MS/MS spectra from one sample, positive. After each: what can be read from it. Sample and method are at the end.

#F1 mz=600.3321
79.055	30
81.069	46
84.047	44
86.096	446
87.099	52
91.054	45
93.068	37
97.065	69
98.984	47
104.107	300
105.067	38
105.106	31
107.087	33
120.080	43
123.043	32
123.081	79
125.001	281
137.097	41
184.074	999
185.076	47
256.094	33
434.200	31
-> Composition C30H51NO9P+; not identified further. Likely class: Glycerophospholipids. Confidence 0.94. Retention 158 s.
Peak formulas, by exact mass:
  81.069 C6H9+
  86.096 C5H12N+
  91.054 C7H7+
  97.065 C6H9O+
  98.984 H4O4P+
  104.107 C5H14NO+
  120.080 C8H10N+
  123.081 C8H11O+
  137.097 C9H13O+

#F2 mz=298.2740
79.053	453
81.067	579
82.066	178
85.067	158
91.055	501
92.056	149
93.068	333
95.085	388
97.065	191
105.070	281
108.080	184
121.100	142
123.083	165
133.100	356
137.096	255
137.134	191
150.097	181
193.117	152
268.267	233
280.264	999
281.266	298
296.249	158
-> Composition C18H36NO2+; not identified further. Retention 160 s.

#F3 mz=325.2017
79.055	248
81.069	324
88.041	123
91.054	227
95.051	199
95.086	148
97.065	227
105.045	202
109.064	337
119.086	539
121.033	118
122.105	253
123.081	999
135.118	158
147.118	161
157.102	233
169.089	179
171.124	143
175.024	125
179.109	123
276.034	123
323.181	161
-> Likely formula C18H28O5 ([M+H]+, ion C18H29O5+). A better scan would help confirm this. Confidence 0.73. Retention 160 s.
Peak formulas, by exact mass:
  79.055 C6H7+
  81.069 C6H9+
  91.054 C7H7+
  95.051 C6H7O+
  95.086 C7H11+
  97.065 C6H9O+
  109.064 C7H9O+
  119.086 C9H11+
  123.081 C8H11O+
  135.118 C10H15+
  147.118 C11H15+
  157.102 C12H13+

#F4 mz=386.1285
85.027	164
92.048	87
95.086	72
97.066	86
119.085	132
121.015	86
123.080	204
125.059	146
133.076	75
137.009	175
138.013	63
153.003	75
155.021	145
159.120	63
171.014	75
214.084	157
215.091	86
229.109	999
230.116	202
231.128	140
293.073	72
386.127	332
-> Likely formula C18H19N5O3S ([M+H]+, ion C18H20N5O3S+). Confidence 0.72. Retention 161 s.
Peak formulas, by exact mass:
  85.027 C4H5O2+
  92.048 C6H6N+
  95.086 C7H11+
  97.066 C6H9O+
  119.085 C9H11+
  121.015 C4HN4O+
  123.080 C8H11O+
  125.059 C7H9O2+
  133.076 C8H9N2+
  137.009 C4HN4O2+
  153.003 C4HN4O3+
  155.021 C4H3N4O3+
  215.091 C11H11N4O+
  230.116 C14H16NO2+
  386.127 C18H20N5O3S+ precursor

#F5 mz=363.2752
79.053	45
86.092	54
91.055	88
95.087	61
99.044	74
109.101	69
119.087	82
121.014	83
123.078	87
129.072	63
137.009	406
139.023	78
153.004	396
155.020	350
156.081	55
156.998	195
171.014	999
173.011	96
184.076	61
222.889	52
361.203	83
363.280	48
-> Small ions: 95.087 C7H11+, 91.055 C7H7+. No formula scored well. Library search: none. Retention 161 s.

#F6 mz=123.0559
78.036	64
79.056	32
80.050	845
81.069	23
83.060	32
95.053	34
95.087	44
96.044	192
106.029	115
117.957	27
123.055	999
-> [M+H]+ of C6H6N2O, probably Nicotinamide, NC(=O)c1cccnc1. Likely class: Pyridines and derivatives. A better scan would help confirm this. Confidence 0.83. Retention 162 s.
Possible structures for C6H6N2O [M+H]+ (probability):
  Nicotinamide, NC(=O)c1cccnc1 (0.83)
  other (0.17)
Peak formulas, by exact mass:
  80.050 C5H6N+ (loss of HNCO)
  96.044 C5H6NO+ (loss of HCN)
  106.029 C6H4NO+ (loss of NH3)
  123.055 C6H7N2O+ precursor

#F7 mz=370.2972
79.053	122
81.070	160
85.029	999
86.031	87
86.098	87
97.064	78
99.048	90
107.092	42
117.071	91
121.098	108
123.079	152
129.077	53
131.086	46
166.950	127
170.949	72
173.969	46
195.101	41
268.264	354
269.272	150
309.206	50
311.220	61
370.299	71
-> Tentative composition C21H40NO4+. Confidence 0.83. Retention 163 s.
Peak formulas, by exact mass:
  79.053 C6H7+
  81.070 C6H9+
  85.029 C4H5O2+
  86.098 C5H12N+
  97.064 C6H9O+
  117.071 C9H9+
  123.079 C8H11O+
  131.086 C10H11+
  195.101 C11H15O3+
  268.264 C17H34NO+
  311.220 C18H31O4+ (loss of C3H9N)

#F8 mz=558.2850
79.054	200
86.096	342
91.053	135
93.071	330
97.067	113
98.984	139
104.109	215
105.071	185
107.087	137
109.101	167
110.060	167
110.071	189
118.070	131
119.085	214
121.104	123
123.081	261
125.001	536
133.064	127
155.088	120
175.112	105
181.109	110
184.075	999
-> Small ions: 107.087 C8H11+, 93.071 C7H9+, 86.096 C5H12N+. No formula scored well. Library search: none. Retention 163 s.

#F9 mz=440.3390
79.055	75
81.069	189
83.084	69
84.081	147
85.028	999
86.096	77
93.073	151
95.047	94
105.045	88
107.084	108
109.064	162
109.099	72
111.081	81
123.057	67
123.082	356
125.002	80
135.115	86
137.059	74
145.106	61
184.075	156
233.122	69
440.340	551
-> A weak lead: CAR 18:2;O, C25H46NO5, [M]+. Confidence 0.58. Retention 164 s.
Peak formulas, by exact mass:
  79.055 C6H7+
  81.069 C6H9+
  83.084 C6H11+
  84.081 C5H10N+
  85.028 C4H5O2+
  86.096 C5H12N+
  95.047 C6H7O+
  107.084 C8H11+
  109.064 C7H9O+
  111.081 C7H11O+
  123.082 C8H11O+
  137.059 C8H9O2+
  440.340 C25H46NO5+ precursor

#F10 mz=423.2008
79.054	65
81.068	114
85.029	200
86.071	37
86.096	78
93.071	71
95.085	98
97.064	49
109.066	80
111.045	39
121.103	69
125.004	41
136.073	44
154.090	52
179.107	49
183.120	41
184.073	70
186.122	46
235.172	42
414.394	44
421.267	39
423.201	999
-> Small ions: 93.071 C7H9+, 86.096 C5H12N+, 85.029 C4H5O2+. No formula scored well. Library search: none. Retention 164 s.

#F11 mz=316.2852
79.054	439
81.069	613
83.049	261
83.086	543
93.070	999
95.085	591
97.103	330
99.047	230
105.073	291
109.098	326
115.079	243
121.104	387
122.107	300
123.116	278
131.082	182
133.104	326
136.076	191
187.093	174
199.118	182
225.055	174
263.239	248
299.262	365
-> Composition C18H38NO3+; not identified further. Some main peaks are unassigned, so the spectrum may be mixed. Retention 165 s.

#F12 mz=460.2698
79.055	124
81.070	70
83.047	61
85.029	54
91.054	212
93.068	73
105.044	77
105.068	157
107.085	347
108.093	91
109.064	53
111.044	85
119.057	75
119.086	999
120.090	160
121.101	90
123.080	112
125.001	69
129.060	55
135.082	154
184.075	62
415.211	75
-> Composition C26H38NO6+; not identified further. A better scan would help confirm this. Confidence 0.93. Retention 167 s.
Peak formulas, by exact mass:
  79.055 C6H7+
  81.070 C6H9+
  85.029 C4H5O2+
  91.054 C7H7+
  93.068 C7H9+
  105.068 C8H9+
  107.085 C8H11+
  109.064 C7H9O+
  111.044 C6H7O2+
  119.086 C9H11+
  121.101 C9H13+
  123.080 C8H11O+
  415.211 C24H31O6+ (loss of C2H7N)

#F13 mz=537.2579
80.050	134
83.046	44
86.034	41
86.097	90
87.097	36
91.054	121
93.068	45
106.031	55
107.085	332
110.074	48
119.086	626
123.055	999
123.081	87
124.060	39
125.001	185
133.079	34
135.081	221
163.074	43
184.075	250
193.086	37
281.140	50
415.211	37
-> Small ions: 119.086 C9H11+, 86.097 C5H12N+. No formula scored well. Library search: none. Retention 167 s.

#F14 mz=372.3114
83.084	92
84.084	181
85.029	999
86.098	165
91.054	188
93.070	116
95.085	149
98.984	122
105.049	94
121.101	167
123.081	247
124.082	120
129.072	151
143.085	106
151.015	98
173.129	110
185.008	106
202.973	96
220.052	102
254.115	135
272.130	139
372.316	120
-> Tentative composition C21H42NO4+. Confidence 0.53. Retention 167 s.
Peak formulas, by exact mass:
  83.084 C6H11+
  85.029 C4H5O2+
  86.098 C5H12N+
  91.054 C7H7+
  93.070 C7H9+
  95.085 C7H11+
  121.101 C9H13+
  123.081 C8H11O+
  143.085 C11H11+

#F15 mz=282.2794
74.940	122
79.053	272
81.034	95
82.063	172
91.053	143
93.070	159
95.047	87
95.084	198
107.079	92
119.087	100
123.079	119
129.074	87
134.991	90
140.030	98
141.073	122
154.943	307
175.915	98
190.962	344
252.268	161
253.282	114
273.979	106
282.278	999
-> Composition C18H36NO+; not identified further. A better scan would help confirm this. Retention 168 s.

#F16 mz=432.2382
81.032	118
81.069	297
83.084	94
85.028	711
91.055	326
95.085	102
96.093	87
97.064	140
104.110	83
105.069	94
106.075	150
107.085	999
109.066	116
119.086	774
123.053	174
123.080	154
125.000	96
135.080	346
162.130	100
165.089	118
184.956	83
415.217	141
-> Tentative composition C24H34NO6+. Confidence 0.80. Retention 169 s.
Peak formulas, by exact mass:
  81.032 C5H5O+
  81.069 C6H9+
  83.084 C6H11+
  85.028 C4H5O2+
  91.055 C7H7+
  95.085 C7H11+
  97.064 C6H9O+
  105.069 C8H9+
  107.085 C8H11+
  109.066 C7H9O+
  119.086 C9H11+
  123.080 C8H11O+
  135.080 C9H11O+

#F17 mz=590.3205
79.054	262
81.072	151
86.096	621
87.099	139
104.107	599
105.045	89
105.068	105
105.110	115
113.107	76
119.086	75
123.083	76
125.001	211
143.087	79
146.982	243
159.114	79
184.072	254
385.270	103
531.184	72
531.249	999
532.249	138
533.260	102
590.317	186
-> A weak lead: LPC 22:6, C30H50NO7P, [M+Na]+. A better scan would help confirm this. Confidence 0.66. Retention 173 s.
Peak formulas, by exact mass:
  79.054 C6H7+
  86.096 C5H12N+
  104.107 C5H14NO+
  119.086 C9H11+
  143.087 C11H11+
  146.982 C2H5NaO4P+
  531.249 C27H41NaO7P+ (loss of C3H9N)
  532.249 C26H40NNaO7P+ (loss of C4H10)
  533.260 C27H43NaO7P+ (loss of C3H7N)
  590.317 C30H50NNaO7P+ precursor

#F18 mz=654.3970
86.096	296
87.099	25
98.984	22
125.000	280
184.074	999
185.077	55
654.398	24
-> Tentative composition C31H61NO11P+. This ion alone may not settle the call. Confidence 0.78. Retention 174 s.
Peak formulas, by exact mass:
  86.096 C5H12N+
  654.398 C31H61NO11P+ precursor

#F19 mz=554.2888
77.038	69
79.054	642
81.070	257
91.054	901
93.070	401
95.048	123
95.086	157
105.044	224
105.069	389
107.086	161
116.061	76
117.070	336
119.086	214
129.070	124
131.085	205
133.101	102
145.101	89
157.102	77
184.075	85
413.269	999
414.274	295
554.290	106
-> Mass differences fit C2H8NO4P to 413.269. Small ions: 107.086 C8H11+. Formula candidates: C35H40NO5+, score 0.12. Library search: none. Retention 175 s.

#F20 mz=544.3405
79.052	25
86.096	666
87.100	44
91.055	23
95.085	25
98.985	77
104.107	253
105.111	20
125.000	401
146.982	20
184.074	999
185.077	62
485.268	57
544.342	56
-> A weak lead: LPC 20:4, C28H50NO7P, [M+H]+. Confidence 0.60. Retention 179 s.
Peak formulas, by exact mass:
  86.096 C5H12N+
  98.985 H4O4P+
  104.107 C5H14NO+
  485.268 C25H42O7P+ (loss of C3H9N)
  544.342 C28H51NO7P+ precursor

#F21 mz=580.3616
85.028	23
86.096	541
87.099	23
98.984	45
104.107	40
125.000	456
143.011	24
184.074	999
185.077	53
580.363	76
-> Likely formula C28H54NO9P ([M+H]+, ion C28H55NO9P+). Likely class: Glycerophospholipids. Confidence 0.93. Retention 182 s.
Peak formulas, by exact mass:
  86.096 C5H12N+
  98.984 H4O4P+
  104.107 C5H14NO+
  580.363 C28H55NO9P+ precursor

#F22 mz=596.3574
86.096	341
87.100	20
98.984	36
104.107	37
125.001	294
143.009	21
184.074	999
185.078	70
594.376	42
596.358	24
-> Probably PC 20:1;O2, C28H54NO10P, as [M+H]+. Confidence 0.78. Retention 183 s.
Peak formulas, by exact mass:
  86.096 C5H12N+
  596.358 C28H55NO10P+ precursor

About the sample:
Instrument: maXis
Run type: pooled QC
Study: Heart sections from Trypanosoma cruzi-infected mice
